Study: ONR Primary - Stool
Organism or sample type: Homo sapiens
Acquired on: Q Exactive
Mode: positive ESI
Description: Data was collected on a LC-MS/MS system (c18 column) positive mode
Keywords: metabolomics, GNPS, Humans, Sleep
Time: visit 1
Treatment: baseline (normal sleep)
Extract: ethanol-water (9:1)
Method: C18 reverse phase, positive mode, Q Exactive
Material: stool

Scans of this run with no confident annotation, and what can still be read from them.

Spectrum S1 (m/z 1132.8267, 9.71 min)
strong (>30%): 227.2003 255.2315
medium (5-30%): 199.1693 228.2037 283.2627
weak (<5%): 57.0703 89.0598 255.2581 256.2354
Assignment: Ion formula probably C58H118NO19+.
Ranked candidates for C58H114O19 [M+NH4]+: CCCCCCCCCCCCCC(=O)OCCOCCOCCOCCOCCOCCOCCOCCOCCOCCOCCOCCOCCOCCOCCOCCOC(=O)CCCCCCCCCCC (in silico): 0.16; other: 0.84
Peaks: 199.1693 C12H23O2+; 227.2003 C14H27O2+; 255.2315 C16H31O2+; 283.2627 C18H35O2+

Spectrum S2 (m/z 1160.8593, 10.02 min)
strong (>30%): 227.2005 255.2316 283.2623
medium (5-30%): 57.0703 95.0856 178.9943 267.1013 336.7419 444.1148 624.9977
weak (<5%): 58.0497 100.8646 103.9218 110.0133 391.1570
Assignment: By mass alone: 95.0856 C7H11+, 57.0703 C4H9+.

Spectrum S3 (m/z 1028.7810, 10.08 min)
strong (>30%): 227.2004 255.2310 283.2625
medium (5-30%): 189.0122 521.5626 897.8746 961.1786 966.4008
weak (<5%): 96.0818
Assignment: Ion formula probably C54H110NO16+.
Ranked candidates for C54H106O16 [M+NH4]+: CCCCCCCCCCCCCCCC(=O)OCCOCCOCCOCCOCCOCCOCCOCCOCCOCCOCCOCCOCCOC(=O)CCCCCCCCCCC (in silico): 0.21; other: 0.79
Peaks: 227.2004 C14H27O2+; 255.2310 C16H31O2+; 283.2625 C18H35O2+

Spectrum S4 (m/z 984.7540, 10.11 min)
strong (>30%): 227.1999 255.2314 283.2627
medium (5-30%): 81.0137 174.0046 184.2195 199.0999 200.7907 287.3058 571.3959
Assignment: Tentatively CCCCCCCCCCCCCCCC(=O)OCCOCCOCCOCCOCCOCCOCCOCCOCCOCCOCCOCCOC(=O)CCCCCCCCCCC or a related isomer (C52H102O15, [M+NH4]+). Likely class: Glycerolipids.
Ranked candidates for C52H102O15 [M+NH4]+: CCCCCCCCCCCCCCCC(=O)OCCOCCOCCOCCOCCOCCOCCOCCOCCOCCOCCOCCOC(=O)CCCCCCCCCCC: 0.66; other: 0.34
Peaks: 227.1999 C14H27O2+; 255.2314 C16H31O2+; 283.2627 C18H35O2+

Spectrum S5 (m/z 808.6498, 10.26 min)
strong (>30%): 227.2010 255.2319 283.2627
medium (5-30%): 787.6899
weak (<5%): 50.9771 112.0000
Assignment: Tentatively CCCCCCCCCCCCCCCC(=O)OCCOCCOCCOCCOCCOCCOCCOCCOC(=O)CCCCCCCCCCC or a related isomer (C44H86O11, [M+NH4]+).
Ranked candidates for C44H86O11 [M+NH4]+: CCCCCCCCCCCCCCCC(=O)OCCOCCOCCOCCOCCOCCOCCOCCOC(=O)CCCCCCCCCCC: 0.54; CCCCCCCCCCCCCCCCCC(=O)OCCOCCOCCOCCOCCOCCOCCOCCOC(=O)CCCCCCCCC: 0.04; CCCCCCCCCCCCCC(=O)OCCOCCOCCOCCOCCOCCOCCOCCOC(=O)CCCCCCCCCCCCC (in silico): 0.03; other: 0.39
Peaks: 227.2010 C14H27O2+; 255.2319 C16H31O2+; 283.2627 C18H35O2+

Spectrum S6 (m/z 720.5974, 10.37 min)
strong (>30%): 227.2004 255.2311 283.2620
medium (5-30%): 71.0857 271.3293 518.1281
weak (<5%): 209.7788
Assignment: Tentative formulas, best first: C40H82NO9+ (80% of fragment height). Top candidate: [M+H]+ of C40H81NO9. Assuming C40H82NO9+: assigned ions: 283.2620 C18H35O2+, 255.2311 C16H31O2+, 227.2004 C14H27O2+, 71.0857 C5H11+.

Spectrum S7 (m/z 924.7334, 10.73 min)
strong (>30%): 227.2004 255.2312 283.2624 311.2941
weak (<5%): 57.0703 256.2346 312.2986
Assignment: Tentatively CCCCCCCCCCCCCCCCCC(=O)OCCOCCOCCOCCOCCOCCOCCOCCOCCOCCOC(=O)CCCCCCCCCCC or a related isomer (C50H98O13, [M+NH4]+).
Ranked candidates for C50H98O13 [M+NH4]+: CCCCCCCCCCCCCCCCCC(=O)OCCOCCOCCOCCOCCOCCOCCOCCOCCOCCOC(=O)CCCCCCCCCCC: 0.67; other: 0.33
Peaks: 227.2004 C14H27O2+; 255.2312 C16H31O2+; 283.2624 C18H35O2+; 311.2941 C20H39O2+

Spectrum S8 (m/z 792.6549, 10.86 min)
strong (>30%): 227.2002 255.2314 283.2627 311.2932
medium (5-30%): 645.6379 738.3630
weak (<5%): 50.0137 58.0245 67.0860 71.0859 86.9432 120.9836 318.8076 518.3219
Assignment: Tentatively CCCCCCCCCCCCCCCCCC(=O)OCCOCCOCCOCCOCCOCCOCCOC(=O)CCCCCCCCCCC or a related isomer (C44H86O10, [M+NH4]+).
Ranked candidates for C44H86O10 [M+NH4]+: CCCCCCCCCCCCCCCCCC(=O)OCCOCCOCCOCCOCCOCCOCCOC(=O)CCCCCCCCCCC: 0.55; other: 0.45
Peaks: 71.0859 C5H11+; 227.2002 C14H27O2+; 255.2314 C16H31O2+; 283.2627 C18H35O2+; 311.2932 C20H39O2+

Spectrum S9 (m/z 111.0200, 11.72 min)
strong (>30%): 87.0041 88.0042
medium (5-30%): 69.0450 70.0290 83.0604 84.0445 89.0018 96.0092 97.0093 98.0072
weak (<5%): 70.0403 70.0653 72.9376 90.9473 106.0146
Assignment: Unknown.

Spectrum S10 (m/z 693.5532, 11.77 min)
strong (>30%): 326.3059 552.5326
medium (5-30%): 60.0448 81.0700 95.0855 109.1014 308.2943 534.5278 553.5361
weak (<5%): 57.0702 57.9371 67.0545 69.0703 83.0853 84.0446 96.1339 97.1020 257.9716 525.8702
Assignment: The ion is C37H78N2O7P+.
